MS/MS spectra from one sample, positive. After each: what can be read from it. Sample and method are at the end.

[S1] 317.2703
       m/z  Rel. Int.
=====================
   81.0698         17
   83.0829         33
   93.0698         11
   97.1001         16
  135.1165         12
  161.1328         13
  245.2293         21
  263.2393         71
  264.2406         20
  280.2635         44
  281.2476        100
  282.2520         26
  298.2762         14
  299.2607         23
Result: Composition C18H37O4+; not identified further. RT 362 s.

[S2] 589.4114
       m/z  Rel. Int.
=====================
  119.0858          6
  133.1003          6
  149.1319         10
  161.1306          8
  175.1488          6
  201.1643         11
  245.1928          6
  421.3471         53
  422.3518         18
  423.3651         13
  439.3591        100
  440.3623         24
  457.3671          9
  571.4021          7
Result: Ion C35H57O7+, likely [M+H]+ of C35H56O7; structure open. RT 362 s.

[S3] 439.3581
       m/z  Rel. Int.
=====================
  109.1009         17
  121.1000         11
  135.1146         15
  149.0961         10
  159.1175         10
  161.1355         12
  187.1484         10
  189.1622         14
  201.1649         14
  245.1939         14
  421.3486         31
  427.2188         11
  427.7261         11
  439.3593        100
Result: By mass alone: 149.0961 C10H13O+, 109.1009 C8H13+. RT 362 s.

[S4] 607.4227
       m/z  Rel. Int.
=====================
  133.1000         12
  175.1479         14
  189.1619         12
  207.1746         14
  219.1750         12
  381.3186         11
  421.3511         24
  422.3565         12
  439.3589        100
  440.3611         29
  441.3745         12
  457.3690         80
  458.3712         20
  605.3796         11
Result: Composition C35H59O8+; not identified further. A better scan would help confirm this. RT 362 s.

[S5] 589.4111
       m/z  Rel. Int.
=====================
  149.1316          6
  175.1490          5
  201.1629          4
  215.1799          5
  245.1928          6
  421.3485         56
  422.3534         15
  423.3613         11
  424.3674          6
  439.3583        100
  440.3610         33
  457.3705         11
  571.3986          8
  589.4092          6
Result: Ion C35H57O7+, likely [M+H]+ of C35H56O7; structure open. RT 363 s.

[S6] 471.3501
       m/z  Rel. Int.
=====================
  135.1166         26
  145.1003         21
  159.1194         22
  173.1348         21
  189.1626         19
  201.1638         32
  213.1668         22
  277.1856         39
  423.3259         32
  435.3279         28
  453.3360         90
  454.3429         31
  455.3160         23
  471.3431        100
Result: Losses from the precursor: H2O to 453.3360, 2 H2O to 435.3279. By mass alone: 145.1003 C11H13+, 135.1166 C10H15+. RT 363 s.

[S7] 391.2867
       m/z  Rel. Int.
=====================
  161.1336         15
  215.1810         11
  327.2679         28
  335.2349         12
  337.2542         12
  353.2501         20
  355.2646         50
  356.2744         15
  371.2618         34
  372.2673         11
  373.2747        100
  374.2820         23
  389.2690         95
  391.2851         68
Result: Composition C24H39O4+; not identified further. A better scan would help confirm this. RT 364 s.

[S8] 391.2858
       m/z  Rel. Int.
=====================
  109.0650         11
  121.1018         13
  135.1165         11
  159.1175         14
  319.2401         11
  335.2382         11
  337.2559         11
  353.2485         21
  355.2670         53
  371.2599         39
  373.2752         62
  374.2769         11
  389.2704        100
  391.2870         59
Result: By mass alone: 135.1165 C10H15+, 109.0650 C7H9O+. RT 365 s.

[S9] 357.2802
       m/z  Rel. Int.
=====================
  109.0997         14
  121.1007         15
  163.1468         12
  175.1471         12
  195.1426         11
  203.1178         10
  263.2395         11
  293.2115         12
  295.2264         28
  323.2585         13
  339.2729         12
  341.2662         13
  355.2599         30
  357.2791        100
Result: Tentative composition C24H37O2+. RT 366 s.

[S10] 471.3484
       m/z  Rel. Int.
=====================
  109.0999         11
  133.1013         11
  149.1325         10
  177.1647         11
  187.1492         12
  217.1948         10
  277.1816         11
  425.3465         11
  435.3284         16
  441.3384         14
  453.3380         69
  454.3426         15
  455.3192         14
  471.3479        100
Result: Composition C30H47O4+; not identified further. RT 368 s.

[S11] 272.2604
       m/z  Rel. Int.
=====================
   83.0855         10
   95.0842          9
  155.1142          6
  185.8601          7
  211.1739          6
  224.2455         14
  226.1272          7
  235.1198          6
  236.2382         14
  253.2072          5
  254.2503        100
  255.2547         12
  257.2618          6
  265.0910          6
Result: Composition C16H34NO2+; not identified further. A better scan would help confirm this. RT 368 s.

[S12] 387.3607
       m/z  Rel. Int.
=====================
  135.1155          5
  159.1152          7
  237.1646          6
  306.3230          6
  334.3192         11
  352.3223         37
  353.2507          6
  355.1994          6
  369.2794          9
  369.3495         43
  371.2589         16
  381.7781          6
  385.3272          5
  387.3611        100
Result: Losses from the precursor: H2O + NH3 to 352.3223. RT 368 s.

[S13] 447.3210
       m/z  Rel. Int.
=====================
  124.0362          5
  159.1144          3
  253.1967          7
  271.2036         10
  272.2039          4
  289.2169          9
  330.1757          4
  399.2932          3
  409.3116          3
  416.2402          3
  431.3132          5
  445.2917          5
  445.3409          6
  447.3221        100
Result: Not annotated. RT 369 s.

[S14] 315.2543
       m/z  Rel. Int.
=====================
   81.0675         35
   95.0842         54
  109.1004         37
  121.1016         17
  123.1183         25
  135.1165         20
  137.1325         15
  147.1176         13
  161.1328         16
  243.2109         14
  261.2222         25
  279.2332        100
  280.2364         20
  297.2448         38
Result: Composition C18H35O4+; not identified further. A better scan would help confirm this. RT 369 s.

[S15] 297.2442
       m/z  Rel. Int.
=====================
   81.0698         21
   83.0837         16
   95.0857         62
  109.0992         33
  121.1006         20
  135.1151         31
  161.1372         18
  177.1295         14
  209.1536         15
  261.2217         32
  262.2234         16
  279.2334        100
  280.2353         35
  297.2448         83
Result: Losses from the precursor: H2O to 279.2334, 2 H2O to 261.2217. By mass alone: 95.0857 C7H11+, 81.0698 C6H9+. RT 370 s.

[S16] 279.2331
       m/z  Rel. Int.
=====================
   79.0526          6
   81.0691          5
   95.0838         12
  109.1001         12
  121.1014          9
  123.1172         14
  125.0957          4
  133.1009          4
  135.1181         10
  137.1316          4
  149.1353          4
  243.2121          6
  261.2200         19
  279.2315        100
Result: Composition C18H31O2+; not identified further. A better scan would help confirm this. RT 370 s.
Peak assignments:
  81.0691 C6H9+
  109.1001 C8H13+
  121.1014 C9H13+
  123.1172 C9H15+
  125.0957 C8H13O+
  133.1009 C10H13+
  137.1316 C10H17+
  261.2200 C18H29O+ (H2O lost)
  279.2315 C18H31O2+ (precursor)

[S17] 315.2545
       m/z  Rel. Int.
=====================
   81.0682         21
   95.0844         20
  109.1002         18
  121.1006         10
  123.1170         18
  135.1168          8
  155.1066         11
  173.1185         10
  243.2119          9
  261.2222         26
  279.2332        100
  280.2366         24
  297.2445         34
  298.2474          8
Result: Composition C18H35O4+; not identified further. A better scan would help confirm this. RT 370 s.

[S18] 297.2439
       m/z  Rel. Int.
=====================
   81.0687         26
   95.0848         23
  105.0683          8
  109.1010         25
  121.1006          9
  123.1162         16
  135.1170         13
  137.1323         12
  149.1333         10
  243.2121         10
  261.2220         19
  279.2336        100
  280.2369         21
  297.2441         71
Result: Losses from the precursor: 2 H2O to 261.2220. By mass alone: 137.1323 C10H17+, 135.1170 C10H15+, 109.1010 C8H13+, 95.0848 C7H11+. RT 370 s.

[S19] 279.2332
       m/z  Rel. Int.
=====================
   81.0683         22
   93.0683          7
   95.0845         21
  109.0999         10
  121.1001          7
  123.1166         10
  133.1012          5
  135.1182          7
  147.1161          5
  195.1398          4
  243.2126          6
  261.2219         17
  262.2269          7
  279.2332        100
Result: Losses from the precursor: H2O to 261.2219. By mass alone: 133.1012 C10H13+, 123.1166 C9H15+. RT 371 s.

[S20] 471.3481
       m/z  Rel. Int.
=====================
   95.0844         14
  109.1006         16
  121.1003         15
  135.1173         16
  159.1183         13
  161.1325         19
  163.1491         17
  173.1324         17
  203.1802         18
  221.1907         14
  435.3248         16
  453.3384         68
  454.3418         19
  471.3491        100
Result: Losses from the precursor: 2 H2O to 435.3248. By mass alone: 173.1324 C13H17+, 161.1325 C12H17+, 135.1173 C10H15+, 121.1003 C9H13+, 109.1006 C8H13+. RT 371 s.

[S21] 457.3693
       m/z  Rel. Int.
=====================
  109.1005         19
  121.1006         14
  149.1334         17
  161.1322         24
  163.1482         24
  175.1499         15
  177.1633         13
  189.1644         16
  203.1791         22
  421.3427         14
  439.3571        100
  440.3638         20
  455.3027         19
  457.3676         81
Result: Ion C30H49O3+, likely [M+H]+ of C30H48O3; structure open. RT 371 s.
Peak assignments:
  109.1005 C8H13+
  121.1006 C9H13+
  161.1322 C12H17+
  163.1482 C12H19+
  177.1633 C13H21+
  189.1644 C14H21+
  203.1791 C15H23+
  439.3571 C30H47O2+ (H2O lost)
  440.3638 C30H48O2+•
  457.3676 C30H49O3+ (precursor)

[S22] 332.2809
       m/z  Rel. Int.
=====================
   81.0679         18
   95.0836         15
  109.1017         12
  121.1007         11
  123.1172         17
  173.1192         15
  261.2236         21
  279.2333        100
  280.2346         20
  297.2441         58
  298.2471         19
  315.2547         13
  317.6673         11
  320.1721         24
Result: Composition C18H38NO4+; not identified further. A better scan would help confirm this. RT 375 s.

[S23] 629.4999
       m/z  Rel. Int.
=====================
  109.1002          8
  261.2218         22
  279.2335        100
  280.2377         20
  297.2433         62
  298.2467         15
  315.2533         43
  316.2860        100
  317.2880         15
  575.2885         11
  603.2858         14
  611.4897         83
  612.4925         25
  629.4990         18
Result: Composition C36H69O8+; not identified further. A better scan would help confirm this. RT 375 s.

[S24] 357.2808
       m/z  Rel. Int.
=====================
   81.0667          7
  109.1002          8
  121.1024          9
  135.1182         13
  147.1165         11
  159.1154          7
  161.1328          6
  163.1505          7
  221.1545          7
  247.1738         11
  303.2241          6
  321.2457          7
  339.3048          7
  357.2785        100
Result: Composition C24H37O2+; not identified further. RT 375 s.

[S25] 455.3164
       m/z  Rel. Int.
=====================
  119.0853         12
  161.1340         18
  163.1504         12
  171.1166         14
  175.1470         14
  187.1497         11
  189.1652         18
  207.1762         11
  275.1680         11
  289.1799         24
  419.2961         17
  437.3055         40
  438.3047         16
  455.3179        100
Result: By mass alone: 171.1166 C13H15+, 119.0853 C9H11+. RT 376 s.

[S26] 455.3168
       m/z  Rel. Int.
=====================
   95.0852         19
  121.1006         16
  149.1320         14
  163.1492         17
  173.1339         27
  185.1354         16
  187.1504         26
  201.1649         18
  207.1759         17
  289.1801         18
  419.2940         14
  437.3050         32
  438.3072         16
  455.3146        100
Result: Composition C29H43O4+; not identified further. A better scan would help confirm this. RT 377 s.

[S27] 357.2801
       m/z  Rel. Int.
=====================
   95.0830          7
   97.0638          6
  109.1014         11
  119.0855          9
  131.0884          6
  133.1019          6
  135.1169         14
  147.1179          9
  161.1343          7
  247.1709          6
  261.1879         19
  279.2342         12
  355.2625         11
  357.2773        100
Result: Composition C24H37O2+; not identified further. RT 377 s.

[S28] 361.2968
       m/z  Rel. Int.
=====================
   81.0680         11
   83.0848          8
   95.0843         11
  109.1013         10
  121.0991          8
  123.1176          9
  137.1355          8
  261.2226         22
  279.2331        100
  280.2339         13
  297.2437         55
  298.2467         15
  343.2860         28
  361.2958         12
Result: Tentative composition C20H41O5+. A better scan would help confirm this. RT 379 s.

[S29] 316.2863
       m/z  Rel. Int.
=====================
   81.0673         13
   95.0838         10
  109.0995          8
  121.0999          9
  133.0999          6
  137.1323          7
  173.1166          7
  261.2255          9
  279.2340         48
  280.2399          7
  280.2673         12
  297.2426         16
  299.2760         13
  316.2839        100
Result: Composition C18H38NO3+; not identified further. A better scan would help confirm this. RT 379 s.

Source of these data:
Organism: Mus musculus
Acquired on: maXis
Strain: C57Bl/6
Extract: ethanol-water (9:1)
Time: 6 months
Genotype: Iga knockout
Method: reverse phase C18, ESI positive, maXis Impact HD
Material: feces
Treatment: normal chow diet
Antibiotics: none
Health: no IgA
Project: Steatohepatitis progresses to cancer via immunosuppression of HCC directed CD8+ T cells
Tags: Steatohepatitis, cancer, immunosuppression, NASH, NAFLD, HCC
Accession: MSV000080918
